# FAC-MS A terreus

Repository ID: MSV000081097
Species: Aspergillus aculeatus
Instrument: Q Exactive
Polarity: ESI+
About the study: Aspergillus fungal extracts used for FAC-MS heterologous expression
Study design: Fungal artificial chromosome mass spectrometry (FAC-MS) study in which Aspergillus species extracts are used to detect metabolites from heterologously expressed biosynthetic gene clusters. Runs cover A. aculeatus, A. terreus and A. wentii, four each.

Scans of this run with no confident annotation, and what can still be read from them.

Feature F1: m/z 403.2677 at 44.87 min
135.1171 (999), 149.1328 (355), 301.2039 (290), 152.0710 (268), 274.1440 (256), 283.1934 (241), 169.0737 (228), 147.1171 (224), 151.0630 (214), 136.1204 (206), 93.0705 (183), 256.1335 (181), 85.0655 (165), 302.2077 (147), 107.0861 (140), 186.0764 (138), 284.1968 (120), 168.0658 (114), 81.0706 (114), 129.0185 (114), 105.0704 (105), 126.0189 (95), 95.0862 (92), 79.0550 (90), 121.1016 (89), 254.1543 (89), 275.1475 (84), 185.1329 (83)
Fragments with one fitting formula: 147.1171 C11H15+, 126.0189 C5H4NO3+, 121.1016 C9H13+, 107.0861 C8H11+, 105.0704 C8H9+, 95.0862 C7H11+, 93.0705 C7H9+, 85.0655 C5H9O+, 81.0706 C6H9+, 79.0550 C6H7+.

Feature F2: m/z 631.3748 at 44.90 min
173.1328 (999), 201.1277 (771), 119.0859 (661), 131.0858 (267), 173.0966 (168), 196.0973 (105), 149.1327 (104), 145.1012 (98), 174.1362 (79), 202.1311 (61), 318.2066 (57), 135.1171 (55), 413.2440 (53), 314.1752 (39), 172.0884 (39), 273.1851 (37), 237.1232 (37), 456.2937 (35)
Fragments with one fitting formula: 173.1328 C13H17+, 145.1012 C11H13+, 131.0858 C10H11+, 119.0859 C9H11+.

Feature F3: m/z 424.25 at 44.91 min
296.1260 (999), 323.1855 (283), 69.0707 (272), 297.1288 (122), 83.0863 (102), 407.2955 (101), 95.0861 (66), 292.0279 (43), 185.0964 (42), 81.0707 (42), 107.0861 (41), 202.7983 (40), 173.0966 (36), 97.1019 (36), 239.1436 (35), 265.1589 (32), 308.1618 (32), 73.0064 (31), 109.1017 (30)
Fragments with one fitting formula: 95.0861 C7H11+, 83.0863 C6H11+, 69.0707 C5H9+.

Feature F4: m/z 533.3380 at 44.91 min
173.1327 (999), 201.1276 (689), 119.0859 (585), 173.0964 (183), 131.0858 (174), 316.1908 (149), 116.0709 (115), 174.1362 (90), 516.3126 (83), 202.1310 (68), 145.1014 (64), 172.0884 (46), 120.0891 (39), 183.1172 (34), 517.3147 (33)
Fragments with one fitting formula: 173.1327 C13H17+, 145.1014 C11H13+, 131.0858 C10H11+, 119.0859 C9H11+, 116.0709 C5H10NO2+.

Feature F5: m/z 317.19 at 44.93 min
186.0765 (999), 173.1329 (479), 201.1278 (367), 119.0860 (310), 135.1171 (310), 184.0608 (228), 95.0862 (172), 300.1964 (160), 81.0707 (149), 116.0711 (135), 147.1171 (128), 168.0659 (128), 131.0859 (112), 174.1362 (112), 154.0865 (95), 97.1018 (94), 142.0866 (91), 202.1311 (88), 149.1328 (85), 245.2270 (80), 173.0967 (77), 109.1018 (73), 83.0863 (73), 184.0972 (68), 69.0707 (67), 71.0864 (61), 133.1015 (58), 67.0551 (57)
Fragments with one fitting formula: 173.1329 C13H17+, 147.1171 C11H15+, 133.1015 C10H13+, 131.0859 C10H11+, 119.0860 C9H11+, 116.0711 C5H10NO2+, 109.1018 C8H13+, 97.1018 C7H13+, 95.0862 C7H11+, 83.0863 C6H11+, 81.0707 C6H9+, 71.0864 C5H11+, 69.0707 C5H9+, 67.0551 C5H7+.

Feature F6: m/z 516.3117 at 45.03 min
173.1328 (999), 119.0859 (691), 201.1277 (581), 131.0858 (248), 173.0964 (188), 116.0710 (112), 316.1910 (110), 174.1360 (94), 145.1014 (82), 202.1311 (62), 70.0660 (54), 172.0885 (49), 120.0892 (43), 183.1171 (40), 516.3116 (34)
Fragments with one fitting formula: 173.1328 C13H17+, 145.1014 C11H13+, 131.0858 C10H11+, 119.0859 C9H11+, 116.0710 C5H10NO2+, 70.0660 C4H8N+.

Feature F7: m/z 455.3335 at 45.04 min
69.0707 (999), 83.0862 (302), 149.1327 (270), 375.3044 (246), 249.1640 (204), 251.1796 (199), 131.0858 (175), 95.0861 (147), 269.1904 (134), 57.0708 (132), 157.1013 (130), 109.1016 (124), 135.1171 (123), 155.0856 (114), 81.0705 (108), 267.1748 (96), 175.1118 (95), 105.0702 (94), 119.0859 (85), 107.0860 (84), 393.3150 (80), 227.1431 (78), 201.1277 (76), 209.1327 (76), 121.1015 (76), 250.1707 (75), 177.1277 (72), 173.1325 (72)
Fragments with one fitting formula: 173.1325 C13H17+, 157.1013 C12H13+, 155.0856 C12H11+, 131.0858 C10H11+, 121.1015 C9H13+, 119.0859 C9H11+, 109.1016 C8H13+, 107.0860 C8H11+, 105.0702 C8H9+, 95.0861 C7H11+, 83.0862 C6H11+, 81.0705 C6H9+, 69.0707 C5H9+, 57.0708 C4H9+.

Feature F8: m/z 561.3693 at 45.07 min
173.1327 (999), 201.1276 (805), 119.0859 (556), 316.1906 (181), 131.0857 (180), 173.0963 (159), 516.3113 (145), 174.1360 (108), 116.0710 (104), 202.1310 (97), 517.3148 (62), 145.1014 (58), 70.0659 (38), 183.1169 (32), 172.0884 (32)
Fragments with one fitting formula: 173.1327 C13H17+, 145.1014 C11H13+, 131.0857 C10H11+, 119.0859 C9H11+, 116.0710 C5H10NO2+.

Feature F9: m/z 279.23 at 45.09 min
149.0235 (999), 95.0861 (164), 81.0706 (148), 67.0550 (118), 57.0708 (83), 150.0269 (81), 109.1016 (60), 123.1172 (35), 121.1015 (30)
Fragments with one fitting formula: 67.0550 C5H7+, 57.0708 C4H9+.

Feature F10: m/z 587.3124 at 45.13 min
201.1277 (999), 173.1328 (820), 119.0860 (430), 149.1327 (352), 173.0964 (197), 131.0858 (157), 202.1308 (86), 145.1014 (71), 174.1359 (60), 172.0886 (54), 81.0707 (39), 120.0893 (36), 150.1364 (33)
Fragments with one fitting formula: 173.1328 C13H17+, 145.1014 C11H13+, 131.0858 C10H11+, 119.0860 C9H11+.

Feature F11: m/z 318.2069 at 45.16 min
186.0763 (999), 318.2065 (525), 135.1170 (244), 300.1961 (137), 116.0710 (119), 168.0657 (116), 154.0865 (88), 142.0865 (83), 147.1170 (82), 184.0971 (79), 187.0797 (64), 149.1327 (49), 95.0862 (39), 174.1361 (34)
Fragments with one fitting formula: 147.1170 C11H15+, 116.0710 C5H10NO2+.

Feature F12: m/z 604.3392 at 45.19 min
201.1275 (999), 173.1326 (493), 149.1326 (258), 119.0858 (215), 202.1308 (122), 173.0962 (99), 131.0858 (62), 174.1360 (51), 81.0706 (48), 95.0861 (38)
Fragments with one fitting formula: 173.1326 C13H17+, 131.0858 C10H11+, 119.0858 C9H11+.

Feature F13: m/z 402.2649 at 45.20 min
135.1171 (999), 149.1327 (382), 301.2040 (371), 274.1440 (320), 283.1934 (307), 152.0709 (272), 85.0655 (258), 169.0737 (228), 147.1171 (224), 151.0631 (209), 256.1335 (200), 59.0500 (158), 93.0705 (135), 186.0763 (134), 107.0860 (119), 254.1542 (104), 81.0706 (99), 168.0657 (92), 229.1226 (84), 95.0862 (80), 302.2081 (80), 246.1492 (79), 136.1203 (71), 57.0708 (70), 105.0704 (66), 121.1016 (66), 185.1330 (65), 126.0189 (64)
Fragments with one fitting formula: 147.1171 C11H15+, 126.0189 C5H4NO3+, 121.1016 C9H13+, 107.0860 C8H11+, 105.0704 C8H9+, 95.0862 C7H11+, 93.0705 C7H9+, 85.0655 C5H9O+, 81.0706 C6H9+, 59.0500 C3H7O+, 57.0708 C4H9+.

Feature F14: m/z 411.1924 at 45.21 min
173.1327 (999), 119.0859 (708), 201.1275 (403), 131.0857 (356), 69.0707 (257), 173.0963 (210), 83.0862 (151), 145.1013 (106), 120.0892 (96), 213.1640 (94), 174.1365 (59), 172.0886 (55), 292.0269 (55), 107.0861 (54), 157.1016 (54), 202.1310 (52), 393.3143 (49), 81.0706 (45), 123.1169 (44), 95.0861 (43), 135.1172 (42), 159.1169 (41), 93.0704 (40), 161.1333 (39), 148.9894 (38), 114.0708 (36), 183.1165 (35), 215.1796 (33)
Fragments with one fitting formula: 173.1327 C13H17+, 157.1016 C12H13+, 145.1013 C11H13+, 131.0857 C10H11+, 119.0859 C9H11+, 107.0861 C8H11+, 83.0862 C6H11+, 69.0707 C5H9+.

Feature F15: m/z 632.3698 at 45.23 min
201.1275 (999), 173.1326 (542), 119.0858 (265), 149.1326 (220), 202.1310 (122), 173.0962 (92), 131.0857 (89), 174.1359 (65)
Fragments with one fitting formula: 173.1326 C13H17+, 131.0857 C10H11+, 119.0858 C9H11+.

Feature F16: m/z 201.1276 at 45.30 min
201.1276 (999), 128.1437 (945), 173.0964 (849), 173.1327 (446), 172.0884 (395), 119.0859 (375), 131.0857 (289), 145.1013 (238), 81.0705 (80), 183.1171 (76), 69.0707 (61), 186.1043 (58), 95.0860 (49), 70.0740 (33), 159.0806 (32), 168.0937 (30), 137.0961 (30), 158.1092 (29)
Fragments with one fitting formula: 173.1327 C13H17+, 145.1013 C11H13+, 131.0857 C10H11+, 128.1437 C8H18N+, 119.0859 C9H11+, 95.0860 C7H11+, 81.0705 C6H9+, 69.0707 C5H9+.

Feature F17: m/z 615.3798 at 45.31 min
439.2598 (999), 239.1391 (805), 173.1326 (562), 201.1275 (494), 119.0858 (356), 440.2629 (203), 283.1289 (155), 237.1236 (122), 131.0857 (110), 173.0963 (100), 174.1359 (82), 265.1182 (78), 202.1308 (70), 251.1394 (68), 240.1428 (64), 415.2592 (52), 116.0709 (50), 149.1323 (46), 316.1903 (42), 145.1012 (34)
Fragments with one fitting formula: 173.1326 C13H17+, 131.0857 C10H11+, 119.0858 C9H11+, 116.0709 C5H10NO2+.

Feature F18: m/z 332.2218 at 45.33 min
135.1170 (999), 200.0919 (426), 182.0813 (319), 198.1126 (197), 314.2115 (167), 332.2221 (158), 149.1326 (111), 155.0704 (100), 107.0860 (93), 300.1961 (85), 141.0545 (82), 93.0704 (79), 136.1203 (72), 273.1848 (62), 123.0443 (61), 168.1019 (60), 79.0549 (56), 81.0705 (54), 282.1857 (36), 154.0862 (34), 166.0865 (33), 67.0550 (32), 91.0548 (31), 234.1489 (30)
Fragments with one fitting formula: 107.0860 C8H11+, 93.0704 C7H9+, 81.0705 C6H9+, 79.0549 C6H7+.

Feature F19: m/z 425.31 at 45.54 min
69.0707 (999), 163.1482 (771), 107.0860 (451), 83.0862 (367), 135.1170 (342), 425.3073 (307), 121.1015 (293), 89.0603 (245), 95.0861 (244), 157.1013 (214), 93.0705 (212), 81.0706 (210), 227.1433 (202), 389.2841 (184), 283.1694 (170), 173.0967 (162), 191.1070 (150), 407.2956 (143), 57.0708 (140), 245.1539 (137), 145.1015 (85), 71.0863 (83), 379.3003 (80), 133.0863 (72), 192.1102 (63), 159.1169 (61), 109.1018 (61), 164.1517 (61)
Fragments with one fitting formula: 163.1482 C12H19+, 159.1169 C12H15+, 157.1013 C12H13+, 145.1015 C11H13+, 133.0863 C6H13O3+, 121.1015 C9H13+, 109.1018 C8H13+, 107.0860 C8H11+, 95.0861 C7H11+, 93.0705 C7H9+, 89.0603 C4H9O2+, 83.0862 C6H11+, 81.0706 C6H9+, 71.0863 C5H11+, 69.0707 C5H9+, 57.0708 C4H9+. Possible markers: 89.0603 (polyethylene glycol unit).
